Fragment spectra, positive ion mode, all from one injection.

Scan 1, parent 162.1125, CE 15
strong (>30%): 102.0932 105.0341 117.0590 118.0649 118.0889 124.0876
Ion formula probably C7H16NO3+. A better scan would help confirm this. Much of the strong signal is not assigned to this ion. Retention 682 s.

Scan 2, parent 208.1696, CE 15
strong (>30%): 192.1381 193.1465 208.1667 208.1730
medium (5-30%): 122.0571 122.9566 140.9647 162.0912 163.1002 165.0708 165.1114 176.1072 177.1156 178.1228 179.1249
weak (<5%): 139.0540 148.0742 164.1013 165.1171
Ion formula probably C13H22NO+. A better scan would help confirm this. Retention 698 s.
Assigned peaks: 178.1228 C11H16NO+ loss of C2H6 | 192.1381 C12H18NO+ loss of CH4 | 193.1465 C12H19NO+•

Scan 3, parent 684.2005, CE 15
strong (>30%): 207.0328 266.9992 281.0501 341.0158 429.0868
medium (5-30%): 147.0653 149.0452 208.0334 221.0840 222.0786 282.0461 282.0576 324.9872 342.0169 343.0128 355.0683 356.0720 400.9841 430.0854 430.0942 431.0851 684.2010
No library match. No formula scored well. By mass alone: 149.0452 C5H9O5+, 147.0653 C6H11O4+. Retention 693 s.

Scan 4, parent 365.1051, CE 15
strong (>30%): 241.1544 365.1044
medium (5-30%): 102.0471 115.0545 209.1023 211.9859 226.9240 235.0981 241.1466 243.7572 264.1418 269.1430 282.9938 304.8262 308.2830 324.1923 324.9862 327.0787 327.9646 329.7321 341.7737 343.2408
Ion formula probably C12H22NaO11+. A better scan would help confirm this. Much of the strong signal is not assigned to this ion. Retention 661 s.

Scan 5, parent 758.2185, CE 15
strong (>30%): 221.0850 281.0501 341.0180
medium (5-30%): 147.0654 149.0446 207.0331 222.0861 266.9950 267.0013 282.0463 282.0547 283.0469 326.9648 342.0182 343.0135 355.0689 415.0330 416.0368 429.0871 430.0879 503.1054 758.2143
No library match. No formula scored well. By mass alone: 149.0446 C5H9O5+, 147.0654 C6H11O4+. Retention 673 s.

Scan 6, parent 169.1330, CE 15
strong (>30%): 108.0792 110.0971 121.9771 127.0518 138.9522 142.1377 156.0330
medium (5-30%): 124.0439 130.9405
Ion formula probably C9H17N2O+. A better scan would help confirm this. Much of the strong signal is not assigned to this ion. Retention 699 s.

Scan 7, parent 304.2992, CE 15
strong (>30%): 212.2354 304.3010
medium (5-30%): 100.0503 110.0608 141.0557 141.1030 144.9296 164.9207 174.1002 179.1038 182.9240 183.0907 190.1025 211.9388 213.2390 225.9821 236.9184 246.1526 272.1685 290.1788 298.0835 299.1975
Ion formula probably C21H38N+. Much of the strong signal is not assigned to this ion. Retention 662 s.

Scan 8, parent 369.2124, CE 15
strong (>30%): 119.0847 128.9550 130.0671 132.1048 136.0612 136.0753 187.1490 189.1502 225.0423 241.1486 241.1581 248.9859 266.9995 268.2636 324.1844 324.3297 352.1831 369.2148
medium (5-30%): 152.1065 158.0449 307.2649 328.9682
Ion formula probably C17H29N4O5+. A better scan would help confirm this. Much of the strong signal is not assigned to this ion. Retention 666 s.

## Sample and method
Mass spectrometer: Waters SYNAPT G2-S
